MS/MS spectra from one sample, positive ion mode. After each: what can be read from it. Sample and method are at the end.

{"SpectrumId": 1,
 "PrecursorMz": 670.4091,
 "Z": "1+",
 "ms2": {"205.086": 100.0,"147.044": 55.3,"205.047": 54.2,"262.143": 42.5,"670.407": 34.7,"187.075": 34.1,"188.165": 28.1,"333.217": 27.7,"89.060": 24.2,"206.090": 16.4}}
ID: By mass alone: 89.060 C4H9O2+. Possible markers: 89.060 (polyethylene glycol unit). RT = 2.9 min

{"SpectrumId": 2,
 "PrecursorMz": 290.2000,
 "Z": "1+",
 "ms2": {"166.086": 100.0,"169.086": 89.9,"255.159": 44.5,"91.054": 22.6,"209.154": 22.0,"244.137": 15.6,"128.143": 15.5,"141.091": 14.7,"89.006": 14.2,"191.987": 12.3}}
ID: By mass alone: 128.143 C8H18N+. RT = 3.0 min

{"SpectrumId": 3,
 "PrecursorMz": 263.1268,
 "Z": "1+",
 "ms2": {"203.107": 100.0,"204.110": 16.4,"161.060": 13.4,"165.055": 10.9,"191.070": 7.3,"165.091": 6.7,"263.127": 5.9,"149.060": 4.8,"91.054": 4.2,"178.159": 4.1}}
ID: Ion C15H19O4+, likely [M+H]+ of C15H18O4; structure open. (p = 0.75). RT = 3.0 min.
Assigned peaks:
- 91.054 C7H7+
- 149.060 C9H9O2+
- 161.060 C10H9O2+
- 165.055 C9H9O3+ (C6H10O lost)
- 165.091 C10H13O2+ (C5H6O2 lost)
- 191.070 C11H11O3+ (C4H8O lost)
- 203.107 C13H15O2+ (C2H4O2 lost)
- 263.127 C15H19O4+ precursor

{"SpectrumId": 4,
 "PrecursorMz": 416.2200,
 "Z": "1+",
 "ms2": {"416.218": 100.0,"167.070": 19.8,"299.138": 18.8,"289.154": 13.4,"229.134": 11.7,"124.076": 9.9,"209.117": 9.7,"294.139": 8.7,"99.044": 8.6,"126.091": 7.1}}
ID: No confident match or formula. RT = 3.0 min

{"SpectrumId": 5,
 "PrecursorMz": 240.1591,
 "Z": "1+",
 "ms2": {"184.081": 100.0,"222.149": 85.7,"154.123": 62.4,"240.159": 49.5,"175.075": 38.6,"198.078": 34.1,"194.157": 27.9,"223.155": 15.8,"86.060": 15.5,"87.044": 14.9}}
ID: Ion C13H22NO3+, likely [M+H]+ of C13H21NO3; structure open. (p = 0.75). RT = 3.0 min.
Assigned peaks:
- 86.060 C4H8NO+
- 87.044 C4H7O2+
- 154.123 C9H16NO+ (C4H6O2 lost)
- 222.149 C13H20NO2+ (H2O lost)
- 223.155 C13H21NO2+•
- 240.159 C13H22NO3+ precursor

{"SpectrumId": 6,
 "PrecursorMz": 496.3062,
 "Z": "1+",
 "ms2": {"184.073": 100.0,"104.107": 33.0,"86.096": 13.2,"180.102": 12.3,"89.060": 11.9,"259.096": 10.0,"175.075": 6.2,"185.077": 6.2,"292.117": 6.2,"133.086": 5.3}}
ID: Probably PC 15:0, C23H46NO8P, as [M+H]+. (p = 0.89). RT = 3.0 min.
Assigned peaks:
- 86.096 C5H12N+
- 89.060 C4H9O2+
- 104.107 C5H14NO+
- 133.086 C6H13O3+
- 175.075 C11H11O2+
- 180.102 C10H14NO2+
- 184.073 C5H15NO4P+
- 259.096 C15H15O4+
- 292.117 C8H23NO8P+

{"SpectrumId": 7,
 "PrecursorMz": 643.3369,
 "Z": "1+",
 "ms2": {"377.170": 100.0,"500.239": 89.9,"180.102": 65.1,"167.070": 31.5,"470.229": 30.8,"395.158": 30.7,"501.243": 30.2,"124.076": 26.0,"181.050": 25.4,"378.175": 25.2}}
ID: No confident match or formula. RT = 3.1 min

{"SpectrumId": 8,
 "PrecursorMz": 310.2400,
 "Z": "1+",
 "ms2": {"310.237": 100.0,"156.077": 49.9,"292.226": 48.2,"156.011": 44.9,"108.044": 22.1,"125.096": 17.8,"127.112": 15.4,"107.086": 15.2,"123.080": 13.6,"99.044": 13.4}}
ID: By mass alone: 107.086 C8H11+. RT = 3.1 min

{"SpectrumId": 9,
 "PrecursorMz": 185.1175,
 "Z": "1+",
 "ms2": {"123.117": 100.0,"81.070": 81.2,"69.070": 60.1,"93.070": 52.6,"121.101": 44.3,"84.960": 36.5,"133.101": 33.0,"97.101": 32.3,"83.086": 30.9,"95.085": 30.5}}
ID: Ion C10H17O3+, likely [M+H]+ of C10H16O3; structure open. (p = 0.70). RT = 3.1 min.
Assigned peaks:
- 69.070 C5H9+
- 81.070 C6H9+
- 83.086 C6H11+
- 93.070 C7H9+ (C3H8O3 lost)
- 95.085 C7H11+ (C3H6O3 lost)
- 97.101 C7H13+ (C3H4O3 lost)
- 121.101 C9H13+ (CH2O2 + H2O lost)
- 123.117 C9H15+ (CH2O3 lost)
Structure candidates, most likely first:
- Sebacic acid, O=C(O)CCCCCCCCC(=O)O as [M+H-H2O]+: 0.07
- oxacycloundecane-2,3-dione, O=C1CCCCCCCCOC1=O as [M+H]+: 0.07
- 9-methyloxecane-2,8-dione, CC1COC(=O)CCCCCC1=O as [M+H]+: 0.05
- oxacycloundecane-2,11-dione, O=C1CCCCCCCCC(=O)O1 as [M+H]+: 0.04
- 3-pentyloxane-2,6-dione, CCCCCC1CCC(=O)OC1=O as [M+H]+: 0.03
- something else: 0.74

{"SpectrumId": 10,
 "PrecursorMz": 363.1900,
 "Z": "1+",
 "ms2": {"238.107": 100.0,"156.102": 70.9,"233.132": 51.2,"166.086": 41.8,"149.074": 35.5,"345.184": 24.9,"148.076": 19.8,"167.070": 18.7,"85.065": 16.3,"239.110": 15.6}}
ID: Unknown. RT = 3.2 min

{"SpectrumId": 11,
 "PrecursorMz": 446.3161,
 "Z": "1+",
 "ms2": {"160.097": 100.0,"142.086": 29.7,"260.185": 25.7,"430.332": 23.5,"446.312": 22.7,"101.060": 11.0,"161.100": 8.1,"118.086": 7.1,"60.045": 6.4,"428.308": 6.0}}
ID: By mass alone: 118.086 C5H12NO2+, 60.045 C2H6NO+. RT = 3.2 min

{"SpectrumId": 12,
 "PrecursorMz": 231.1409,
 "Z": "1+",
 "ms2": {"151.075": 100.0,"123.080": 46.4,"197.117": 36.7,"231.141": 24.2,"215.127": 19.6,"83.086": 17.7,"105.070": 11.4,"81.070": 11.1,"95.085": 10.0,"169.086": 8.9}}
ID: Tentative composition C12H23O2S+. The call may need more than this one scan. Some main peaks are unassigned, so the spectrum may be mixed. RT = 3.3 min

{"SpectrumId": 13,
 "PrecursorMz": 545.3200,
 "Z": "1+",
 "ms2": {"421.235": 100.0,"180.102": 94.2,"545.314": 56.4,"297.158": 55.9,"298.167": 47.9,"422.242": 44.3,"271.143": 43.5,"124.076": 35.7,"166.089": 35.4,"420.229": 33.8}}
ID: Not annotated. RT = 3.3 min

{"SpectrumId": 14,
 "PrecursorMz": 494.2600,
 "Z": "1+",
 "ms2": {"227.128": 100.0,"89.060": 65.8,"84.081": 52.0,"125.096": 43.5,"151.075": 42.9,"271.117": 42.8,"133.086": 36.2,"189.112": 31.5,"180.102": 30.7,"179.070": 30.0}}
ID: Tentative composition C22H40NO11+. This scan alone may not settle the call. (p = 0.75). RT = 3.3 min.
Assigned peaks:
- 89.060 C4H9O2+
- 133.086 C6H13O3+
- 151.075 C9H11O2+
- 179.070 C10H11O3+
- 180.102 C10H14NO2+
- 189.112 C9H17O4+
- 227.128 C12H19O4+
- 271.117 C13H19O6+

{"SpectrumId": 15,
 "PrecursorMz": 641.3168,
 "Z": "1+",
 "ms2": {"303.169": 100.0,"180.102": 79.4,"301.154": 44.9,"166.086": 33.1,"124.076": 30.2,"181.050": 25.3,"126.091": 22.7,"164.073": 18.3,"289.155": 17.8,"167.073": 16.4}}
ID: Unassigned. RT = 3.3 min

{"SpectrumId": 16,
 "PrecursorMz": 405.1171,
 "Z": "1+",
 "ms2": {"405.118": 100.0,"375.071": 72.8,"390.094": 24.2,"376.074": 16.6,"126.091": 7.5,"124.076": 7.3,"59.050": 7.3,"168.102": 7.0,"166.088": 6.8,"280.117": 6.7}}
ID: Tentative composition C20H21O9+. Class: Flavonoids. (p = 0.59). RT = 3.3 min.
Assigned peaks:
- 59.050 C3H7O+
- 375.071 C18H15O9+ (C2H6 lost)
- 390.094 C19H18O9+•
- 405.118 C20H21O9+ precursor

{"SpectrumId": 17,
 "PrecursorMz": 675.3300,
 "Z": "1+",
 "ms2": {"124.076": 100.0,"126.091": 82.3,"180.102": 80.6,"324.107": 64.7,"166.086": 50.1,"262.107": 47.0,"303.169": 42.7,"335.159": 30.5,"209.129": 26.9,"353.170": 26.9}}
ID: No confident match or formula. RT = 3.3 min

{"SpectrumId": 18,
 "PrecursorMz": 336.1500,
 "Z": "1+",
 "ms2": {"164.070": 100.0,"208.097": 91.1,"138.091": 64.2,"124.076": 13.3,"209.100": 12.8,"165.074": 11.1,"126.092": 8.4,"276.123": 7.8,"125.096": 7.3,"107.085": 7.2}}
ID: By mass alone: 126.092 C7H12NO+, 107.085 C8H11+. RT = 3.4 min

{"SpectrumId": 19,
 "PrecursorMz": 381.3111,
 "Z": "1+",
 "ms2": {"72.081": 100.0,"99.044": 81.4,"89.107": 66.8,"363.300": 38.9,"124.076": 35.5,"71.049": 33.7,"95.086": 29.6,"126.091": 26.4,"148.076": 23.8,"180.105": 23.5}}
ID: Tentative composition C22H41N2O3+. The call may need more than this one scan. (p = 0.59). RT = 3.4 min.
Assigned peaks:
- 71.049 C4H7O+
- 72.081 C4H10N+
- 89.107 C4H13N2+
- 95.086 C7H11+
- 99.044 C5H7O2+
- 124.076 C7H10NO+
- 126.091 C7H12NO+
- 148.076 C9H10NO+
- 363.300 C22H39N2O2+ (H2O lost)

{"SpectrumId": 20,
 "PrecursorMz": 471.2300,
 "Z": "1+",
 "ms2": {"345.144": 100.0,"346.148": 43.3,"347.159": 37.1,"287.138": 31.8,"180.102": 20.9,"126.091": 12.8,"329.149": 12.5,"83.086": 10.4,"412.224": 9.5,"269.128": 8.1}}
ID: By mass alone: 83.086 C6H11+. RT = 3.4 min

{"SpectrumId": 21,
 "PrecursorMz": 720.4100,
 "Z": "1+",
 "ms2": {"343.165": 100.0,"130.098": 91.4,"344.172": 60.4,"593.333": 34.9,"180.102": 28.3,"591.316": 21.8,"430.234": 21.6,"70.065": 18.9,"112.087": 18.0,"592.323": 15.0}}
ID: By mass alone: 70.065 C4H8N+. Possible markers: 70.065 (proline immonium). RT = 3.4 min

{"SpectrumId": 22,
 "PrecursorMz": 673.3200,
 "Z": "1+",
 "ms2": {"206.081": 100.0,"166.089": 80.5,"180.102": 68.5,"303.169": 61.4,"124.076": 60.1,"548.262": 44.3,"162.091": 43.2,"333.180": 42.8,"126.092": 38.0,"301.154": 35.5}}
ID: Not annotated. RT = 3.4 min

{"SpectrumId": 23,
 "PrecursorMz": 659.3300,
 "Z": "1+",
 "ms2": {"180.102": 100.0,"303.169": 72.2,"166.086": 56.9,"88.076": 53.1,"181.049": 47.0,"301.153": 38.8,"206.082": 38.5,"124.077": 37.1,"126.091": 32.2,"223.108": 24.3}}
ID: By mass alone: 88.076 C4H10NO+. RT = 3.4 min

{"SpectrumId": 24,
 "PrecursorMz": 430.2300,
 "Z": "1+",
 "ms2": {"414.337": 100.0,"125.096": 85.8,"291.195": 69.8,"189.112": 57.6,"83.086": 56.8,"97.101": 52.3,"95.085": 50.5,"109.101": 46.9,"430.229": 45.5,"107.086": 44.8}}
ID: By mass alone: 109.101 C8H13+, 107.086 C8H11+, 97.101 C7H13+, 95.085 C7H11+, 83.086 C6H11+. RT = 3.5 min

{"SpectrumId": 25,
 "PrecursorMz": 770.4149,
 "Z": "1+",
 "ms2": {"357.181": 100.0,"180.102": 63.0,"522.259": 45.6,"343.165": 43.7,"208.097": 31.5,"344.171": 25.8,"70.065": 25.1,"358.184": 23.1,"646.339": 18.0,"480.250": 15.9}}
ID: By mass alone: 70.065 C4H8N+. Possible markers: 70.065 (proline immonium). RT = 3.5 min

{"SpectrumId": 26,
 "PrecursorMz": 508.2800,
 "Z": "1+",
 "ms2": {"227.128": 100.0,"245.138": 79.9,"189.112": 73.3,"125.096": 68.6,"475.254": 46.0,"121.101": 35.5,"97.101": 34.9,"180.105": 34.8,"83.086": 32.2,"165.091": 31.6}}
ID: By mass alone: 121.101 C9H13+, 97.101 C7H13+, 83.086 C6H11+. RT = 3.5 min

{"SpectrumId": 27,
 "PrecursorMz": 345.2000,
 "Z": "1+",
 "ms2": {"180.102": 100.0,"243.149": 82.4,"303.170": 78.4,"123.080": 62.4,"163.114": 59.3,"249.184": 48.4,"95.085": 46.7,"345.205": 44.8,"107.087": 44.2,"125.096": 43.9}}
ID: By mass alone: 95.085 C7H11+. RT = 3.5 min

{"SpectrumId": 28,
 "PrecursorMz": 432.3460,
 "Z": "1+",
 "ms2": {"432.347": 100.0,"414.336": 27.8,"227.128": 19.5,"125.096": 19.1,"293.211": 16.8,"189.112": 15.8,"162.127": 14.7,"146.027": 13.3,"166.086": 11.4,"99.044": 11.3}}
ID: Tentative composition C27H46NO3+. (p = 0.83). RT = 3.5 min.
Assigned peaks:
- 99.044 C5H7O2+
- 162.127 C11H16N+
- 166.086 C9H12NO2+
- 293.211 C18H29O3+
- 414.336 C27H44NO2+ (H2O lost)
- 432.347 C27H46NO3+ precursor

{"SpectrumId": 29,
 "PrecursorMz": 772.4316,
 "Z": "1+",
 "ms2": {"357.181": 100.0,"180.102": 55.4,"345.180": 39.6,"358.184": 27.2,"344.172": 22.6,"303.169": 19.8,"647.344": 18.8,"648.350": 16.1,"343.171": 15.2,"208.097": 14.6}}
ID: Tentative composition C43H58N5O8+. (p = 0.50). RT = 3.5 min.
Assigned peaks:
- 180.102 C10H14NO2+
- 208.097 C11H14NO3+
- 343.171 C24H23O2+
- 345.180 C19H25N2O4+
- 357.181 C20H25N2O4+
- 648.350 C38H50NO8+

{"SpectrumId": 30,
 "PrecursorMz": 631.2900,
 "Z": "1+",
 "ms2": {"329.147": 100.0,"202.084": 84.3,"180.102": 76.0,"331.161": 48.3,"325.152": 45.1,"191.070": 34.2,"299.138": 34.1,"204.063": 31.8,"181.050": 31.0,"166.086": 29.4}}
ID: Tentative composition C33H44KN4O6+. Another ion of the same compound would help confirm this. (p = 0.66). RT = 3.5 min.
Assigned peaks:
- 166.086 C9H12NO2+
- 180.102 C10H14NO2+
- 202.084 C7H17KNO3+
- 204.063 C6H15KNO4+

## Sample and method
Sample origin: Homo sapiens
Instrument: Q Exactive
Preparation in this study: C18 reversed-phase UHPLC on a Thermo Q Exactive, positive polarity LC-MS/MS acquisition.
Material: feces
Method: C18 RP-UHPLC, positive mode, Q Exactive
Project: ONR HumanStudy
Repository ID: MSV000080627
